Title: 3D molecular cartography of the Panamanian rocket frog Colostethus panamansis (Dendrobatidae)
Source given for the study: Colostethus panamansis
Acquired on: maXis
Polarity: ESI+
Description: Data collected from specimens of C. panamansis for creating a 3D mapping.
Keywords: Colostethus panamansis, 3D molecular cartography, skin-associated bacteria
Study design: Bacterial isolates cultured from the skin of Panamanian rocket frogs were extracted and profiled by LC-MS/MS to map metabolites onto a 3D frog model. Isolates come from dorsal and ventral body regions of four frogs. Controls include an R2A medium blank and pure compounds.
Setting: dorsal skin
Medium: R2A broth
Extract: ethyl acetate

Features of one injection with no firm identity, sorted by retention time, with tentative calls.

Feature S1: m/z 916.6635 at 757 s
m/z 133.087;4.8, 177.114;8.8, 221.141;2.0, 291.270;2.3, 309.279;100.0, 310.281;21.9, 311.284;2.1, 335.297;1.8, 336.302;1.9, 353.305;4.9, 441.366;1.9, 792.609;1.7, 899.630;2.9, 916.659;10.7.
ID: Main product ions: 353.305 C22H41O3+, 309.279 C20H37O2+, 177.114 C8H17O4+. [M+NH4]+ of C46H90O16; a weak lead is CCCCCCCCC=CCCCCCCCC(=O)OCCOCCOCCOCCOCCOCCOCCOCCOCCOCCOCCOCCOCCOCCO or something close to it.

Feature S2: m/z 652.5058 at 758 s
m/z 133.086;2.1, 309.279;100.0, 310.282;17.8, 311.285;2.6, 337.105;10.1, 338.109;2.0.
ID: Ion formula probably C34H70NO10+. A better scan would help confirm this.
Chance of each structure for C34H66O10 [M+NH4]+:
  0.31 CCCCCCCCC=CCCCCCCCC(=O)OCCOCCOCCOCCOCCOCCOCCOCCO
  0.69 other

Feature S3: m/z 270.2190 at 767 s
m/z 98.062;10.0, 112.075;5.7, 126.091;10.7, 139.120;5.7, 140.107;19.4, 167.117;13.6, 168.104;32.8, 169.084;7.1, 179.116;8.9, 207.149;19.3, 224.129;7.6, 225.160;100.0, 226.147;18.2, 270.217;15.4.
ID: Losses from the precursor: C2H7N to 225.160. Assigned ions: 225.160 C12H21N2O2+, 207.149 C12H19N2O+, 168.104 C9H14NO2+, 167.117 C9H15N2O+, 140.107 C8H14NO+, 126.091 C7H12NO+. Ion C14H28N3O2+, likely [M+H]+ of C14H27N3O2; structure open.

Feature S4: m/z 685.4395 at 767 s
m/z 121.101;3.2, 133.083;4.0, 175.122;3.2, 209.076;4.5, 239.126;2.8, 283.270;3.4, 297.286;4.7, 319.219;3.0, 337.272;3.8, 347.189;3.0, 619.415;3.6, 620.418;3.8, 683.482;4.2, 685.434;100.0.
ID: Ion formula probably C42H63NaO4P+. Another ion of the same compound would help confirm this.

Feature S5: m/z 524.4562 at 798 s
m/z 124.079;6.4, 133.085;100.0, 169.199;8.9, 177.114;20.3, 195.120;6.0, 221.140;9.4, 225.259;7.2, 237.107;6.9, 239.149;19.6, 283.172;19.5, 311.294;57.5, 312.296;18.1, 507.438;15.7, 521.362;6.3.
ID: [M+NH4]+ of C28H58O7; a weak lead is CCCCCCCCCCCCCCCCOCCOCCOCCOCCOCCOCCO or something close to it. A better scan would help confirm this.
Chance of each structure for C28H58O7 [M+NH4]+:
  0.33 CCCCCCCCCCCCCCCCOCCOCCOCCOCCOCCOCCO
  0.67 other

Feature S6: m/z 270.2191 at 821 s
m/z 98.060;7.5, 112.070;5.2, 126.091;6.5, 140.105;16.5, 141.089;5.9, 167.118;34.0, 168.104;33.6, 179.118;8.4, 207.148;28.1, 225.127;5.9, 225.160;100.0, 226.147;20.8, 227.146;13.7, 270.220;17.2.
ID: Losses from the precursor: C2H7N to 225.160. Fragment formulas: 225.160 C12H21N2O2+, 207.148 C12H19N2O+, 168.104 C9H14NO2+, 167.118 C9H15N2O+. Ion formula probably C14H28N3O2+.

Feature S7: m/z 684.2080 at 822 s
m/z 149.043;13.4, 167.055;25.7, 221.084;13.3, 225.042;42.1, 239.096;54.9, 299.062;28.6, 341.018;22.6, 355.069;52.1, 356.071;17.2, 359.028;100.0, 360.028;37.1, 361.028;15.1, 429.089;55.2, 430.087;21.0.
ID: Likely siloxane background ion.

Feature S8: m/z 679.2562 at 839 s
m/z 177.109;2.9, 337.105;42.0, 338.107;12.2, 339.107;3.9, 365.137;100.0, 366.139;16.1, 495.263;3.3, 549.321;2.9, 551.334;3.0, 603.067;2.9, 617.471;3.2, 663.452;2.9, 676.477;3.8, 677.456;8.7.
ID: No formula scored well. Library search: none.

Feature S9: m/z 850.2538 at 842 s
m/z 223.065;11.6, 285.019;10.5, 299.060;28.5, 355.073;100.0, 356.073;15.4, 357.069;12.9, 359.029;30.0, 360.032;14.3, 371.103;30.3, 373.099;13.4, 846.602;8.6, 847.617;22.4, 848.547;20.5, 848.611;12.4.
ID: Likely siloxane background ion. A better scan would help confirm this.

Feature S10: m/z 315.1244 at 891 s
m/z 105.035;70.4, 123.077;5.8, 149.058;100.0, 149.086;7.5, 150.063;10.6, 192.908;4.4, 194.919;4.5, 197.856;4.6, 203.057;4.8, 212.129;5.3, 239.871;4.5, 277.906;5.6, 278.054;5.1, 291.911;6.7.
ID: Peaks explained: 149.058 C9H9O2+, 105.035 C7H5O+. [M+H]+ of C18H18O5; probably Diethylene glycol dibenzoate, O=C(OCCOCCOC(=O)c1ccccc1)c1ccccc1 or a near isomer.
Chance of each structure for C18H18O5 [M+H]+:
  0.42 Diethylene glycol dibenzoate, O=C(OCCOCCOC(=O)c1ccccc1)c1ccccc1
  0.58 other

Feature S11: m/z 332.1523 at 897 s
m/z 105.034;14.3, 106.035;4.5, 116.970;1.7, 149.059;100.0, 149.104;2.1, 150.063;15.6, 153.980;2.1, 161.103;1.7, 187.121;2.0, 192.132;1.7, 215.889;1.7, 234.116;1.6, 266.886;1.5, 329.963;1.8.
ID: [M+NH4]+ of C18H18O5, probably Diethylene glycol dibenzoate, O=C(OCCOCCOC(=O)c1ccccc1)c1ccccc1. A better scan would help confirm this.
Chance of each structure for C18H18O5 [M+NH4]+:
  0.79 Diethylene glycol dibenzoate, O=C(OCCOCCOC(=O)c1ccccc1)c1ccccc1
  0.21 other

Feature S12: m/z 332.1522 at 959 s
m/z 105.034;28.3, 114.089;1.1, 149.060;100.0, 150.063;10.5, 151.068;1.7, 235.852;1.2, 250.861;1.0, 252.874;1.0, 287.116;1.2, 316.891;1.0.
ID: Peaks explained: 149.060 C9H9O2+, 105.034 C7H5O+. [M+NH4]+ of C18H18O5; probably Diethylene glycol dibenzoate, O=C(OCCOCCOC(=O)c1ccccc1)c1ccccc1 or a near isomer. Class: Benzene and substituted derivatives.
Chance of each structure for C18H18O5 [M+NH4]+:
  0.49 Diethylene glycol dibenzoate, O=C(OCCOCCOC(=O)c1ccccc1)c1ccccc1
  0.51 other

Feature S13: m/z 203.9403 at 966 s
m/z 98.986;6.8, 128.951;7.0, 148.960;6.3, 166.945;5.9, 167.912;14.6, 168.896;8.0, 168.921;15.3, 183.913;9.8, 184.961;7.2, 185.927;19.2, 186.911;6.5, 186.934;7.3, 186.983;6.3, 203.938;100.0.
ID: Likely inorganic or metal-containing ion. A better scan would help confirm this.

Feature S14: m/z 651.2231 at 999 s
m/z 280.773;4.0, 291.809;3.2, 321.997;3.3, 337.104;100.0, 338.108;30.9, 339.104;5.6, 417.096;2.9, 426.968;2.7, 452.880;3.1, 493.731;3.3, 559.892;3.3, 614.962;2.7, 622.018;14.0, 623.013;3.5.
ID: Ion formula probably C36H36NaO10+.

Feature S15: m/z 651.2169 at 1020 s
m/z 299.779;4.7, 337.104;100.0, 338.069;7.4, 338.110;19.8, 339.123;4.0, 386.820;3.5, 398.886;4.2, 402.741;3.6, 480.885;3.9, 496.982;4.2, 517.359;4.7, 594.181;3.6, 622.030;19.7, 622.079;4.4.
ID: Ion formula probably C36H36NaO10+.

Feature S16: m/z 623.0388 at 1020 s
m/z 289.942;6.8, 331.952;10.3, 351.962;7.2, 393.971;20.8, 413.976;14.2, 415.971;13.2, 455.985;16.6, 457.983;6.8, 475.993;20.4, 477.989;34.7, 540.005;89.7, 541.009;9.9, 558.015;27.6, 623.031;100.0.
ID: Likely inorganic or metal-containing ion. A better scan would help confirm this.

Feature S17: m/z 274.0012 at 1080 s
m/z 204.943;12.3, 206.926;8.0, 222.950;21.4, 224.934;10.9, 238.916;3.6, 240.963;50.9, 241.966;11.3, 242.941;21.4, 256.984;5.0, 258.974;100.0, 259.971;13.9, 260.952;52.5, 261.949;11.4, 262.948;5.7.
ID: Likely inorganic or metal-containing ion.

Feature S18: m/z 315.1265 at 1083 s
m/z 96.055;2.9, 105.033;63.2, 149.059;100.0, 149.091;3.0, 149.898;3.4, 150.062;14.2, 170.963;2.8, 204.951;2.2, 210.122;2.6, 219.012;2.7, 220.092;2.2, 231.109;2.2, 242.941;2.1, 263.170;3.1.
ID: Fragments: 149.059 C9H9O2+, 105.033 C7H5O+. [M+H]+ of C18H18O5; probably Diethylene glycol dibenzoate, O=C(OCCOCCOC(=O)c1ccccc1)c1ccccc1 or a near isomer.
Chance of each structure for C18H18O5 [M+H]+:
  0.44 Diethylene glycol dibenzoate, O=C(OCCOCCOC(=O)c1ccccc1)c1ccccc1
  0.56 other

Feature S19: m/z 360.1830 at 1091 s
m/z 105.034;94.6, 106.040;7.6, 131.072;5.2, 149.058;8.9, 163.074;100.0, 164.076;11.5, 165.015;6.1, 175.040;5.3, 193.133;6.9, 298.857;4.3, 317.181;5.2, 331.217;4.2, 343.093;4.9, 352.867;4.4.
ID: Main product ions: 163.074 C10H11O2+, 149.058 C9H9O2+, 105.034 C7H5O+. [M+NH4]+ of C20H22O5; probably Di(propylene glycol) dibenzoate, CC(COCC(C)OC(=O)c1ccccc1)OC(=O)c1ccccc1 or a near isomer. Class: Benzene and substituted derivatives.
Chance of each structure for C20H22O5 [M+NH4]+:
  0.33 Di(propylene glycol) dibenzoate, CC(COCC(C)OC(=O)c1ccccc1)OC(=O)c1ccccc1
  0.14 2-(2-benzoyloxypropoxy)propyl benzoate, CC(COC(=O)c1ccccc1)OCC(C)OC(=O)c1ccccc1
  0.06 2-(1-benzoyloxypropan-2-yloxy)propyl benzoate, CC(COC(=O)c1ccccc1)OC(C)COC(=O)c1ccccc1
  0.04 3-(3-benzoyloxypropoxy)propyl benzoate, O=C(OCCCOCCCOC(=O)c1ccccc1)c1ccccc1
  0.43 other

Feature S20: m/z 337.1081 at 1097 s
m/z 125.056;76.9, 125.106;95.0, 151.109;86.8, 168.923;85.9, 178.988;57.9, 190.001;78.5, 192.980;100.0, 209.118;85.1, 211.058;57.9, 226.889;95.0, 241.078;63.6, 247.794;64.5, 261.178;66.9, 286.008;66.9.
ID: Ion formula probably C18H18NaO5+. Another ion of the same compound would help confirm this.

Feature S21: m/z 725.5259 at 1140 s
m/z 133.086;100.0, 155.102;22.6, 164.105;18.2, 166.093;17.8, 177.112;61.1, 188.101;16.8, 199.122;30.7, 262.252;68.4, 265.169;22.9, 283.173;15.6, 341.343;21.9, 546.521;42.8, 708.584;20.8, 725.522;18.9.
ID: No formula scored well. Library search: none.

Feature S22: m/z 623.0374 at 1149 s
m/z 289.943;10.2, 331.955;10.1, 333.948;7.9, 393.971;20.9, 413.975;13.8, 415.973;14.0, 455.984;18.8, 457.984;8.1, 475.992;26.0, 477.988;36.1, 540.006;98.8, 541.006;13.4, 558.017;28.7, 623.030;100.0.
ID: Likely inorganic or metal-containing ion. A better scan would help confirm this.

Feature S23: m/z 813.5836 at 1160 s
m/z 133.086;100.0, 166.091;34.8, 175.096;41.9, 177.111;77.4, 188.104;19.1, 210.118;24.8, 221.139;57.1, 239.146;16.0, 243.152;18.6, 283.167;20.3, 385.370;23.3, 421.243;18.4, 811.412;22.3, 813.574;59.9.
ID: No formula scored well. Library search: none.

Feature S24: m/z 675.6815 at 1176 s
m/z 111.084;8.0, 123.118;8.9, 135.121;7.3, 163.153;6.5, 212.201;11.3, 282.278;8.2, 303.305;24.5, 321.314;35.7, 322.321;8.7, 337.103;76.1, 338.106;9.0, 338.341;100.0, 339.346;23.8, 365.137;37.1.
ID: Ion formula probably C44H87N2O2+. A better scan would help confirm this.

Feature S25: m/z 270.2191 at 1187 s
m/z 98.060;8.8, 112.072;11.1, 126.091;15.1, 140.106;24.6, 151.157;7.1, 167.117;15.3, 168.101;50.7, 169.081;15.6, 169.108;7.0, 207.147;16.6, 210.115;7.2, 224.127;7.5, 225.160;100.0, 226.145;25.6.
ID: Losses from the precursor: C2H7N to 225.160. Fragment formulas: 225.160 C12H21N2O2+, 168.101 C9H14NO2+, 140.106 C8H14NO+. Ion formula probably C14H28N3O2+.

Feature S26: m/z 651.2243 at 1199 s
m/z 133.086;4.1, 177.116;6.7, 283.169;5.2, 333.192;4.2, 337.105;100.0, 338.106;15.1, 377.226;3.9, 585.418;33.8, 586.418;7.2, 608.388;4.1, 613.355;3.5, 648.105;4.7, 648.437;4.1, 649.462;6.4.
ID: Ion formula probably C36H36NaO10+. A better scan would help confirm this.

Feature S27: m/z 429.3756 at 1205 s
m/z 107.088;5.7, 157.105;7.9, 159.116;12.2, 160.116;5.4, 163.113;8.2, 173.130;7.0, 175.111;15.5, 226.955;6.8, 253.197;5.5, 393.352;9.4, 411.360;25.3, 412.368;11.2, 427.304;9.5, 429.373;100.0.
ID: Losses from the precursor: 2 H2O to 393.352. Ion formula probably C29H49O2+.

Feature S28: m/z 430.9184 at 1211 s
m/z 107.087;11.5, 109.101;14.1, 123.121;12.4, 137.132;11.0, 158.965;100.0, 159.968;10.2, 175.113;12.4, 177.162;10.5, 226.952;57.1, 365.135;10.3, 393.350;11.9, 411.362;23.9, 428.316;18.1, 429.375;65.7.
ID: Likely inorganic or metal-containing ion. A better scan would help confirm this.

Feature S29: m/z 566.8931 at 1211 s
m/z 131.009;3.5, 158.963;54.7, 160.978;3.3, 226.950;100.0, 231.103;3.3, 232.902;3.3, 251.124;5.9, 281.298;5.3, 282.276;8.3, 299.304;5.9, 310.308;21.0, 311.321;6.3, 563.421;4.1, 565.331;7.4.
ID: Probably not a sample metabolite as such: salt cluster ion, C8O8F12Na5+. A better scan would help confirm this.
